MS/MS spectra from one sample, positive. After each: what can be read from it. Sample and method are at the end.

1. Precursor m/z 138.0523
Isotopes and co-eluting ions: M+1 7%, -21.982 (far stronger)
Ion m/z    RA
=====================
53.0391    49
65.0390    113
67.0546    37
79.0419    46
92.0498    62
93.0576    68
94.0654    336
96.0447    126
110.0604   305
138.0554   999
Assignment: Unassigned. tR 10.3 min. Energy setting: 53.

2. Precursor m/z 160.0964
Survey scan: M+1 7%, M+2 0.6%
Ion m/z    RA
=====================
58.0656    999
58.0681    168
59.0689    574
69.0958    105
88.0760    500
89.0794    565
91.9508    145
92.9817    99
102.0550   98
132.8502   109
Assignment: Likely Betonicine, C[N+]1(C)CC(O)CC1C(=O)[O-] (C7H13NO3, [M+H]+). Some main peaks are unassigned, so the spectrum may be mixed. tR 10.3 min. Energy setting: 53.

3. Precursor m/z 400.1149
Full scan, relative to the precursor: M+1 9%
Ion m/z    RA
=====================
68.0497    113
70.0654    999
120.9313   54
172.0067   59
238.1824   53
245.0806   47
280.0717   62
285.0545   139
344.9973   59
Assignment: No annotation. tR 10.3 min. Energy setting: 53.

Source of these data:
Source: Rattus norvegicus
Acquired on: Thermo Q Exactive Orbitrap
Study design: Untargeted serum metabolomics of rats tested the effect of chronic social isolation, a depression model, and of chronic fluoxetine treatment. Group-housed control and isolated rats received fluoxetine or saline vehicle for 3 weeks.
Run details: time: 3 weeks treatment; material: serum; treatment: fluoxetine; health: control (group housed); dose: 15 mg/kg/day
Study: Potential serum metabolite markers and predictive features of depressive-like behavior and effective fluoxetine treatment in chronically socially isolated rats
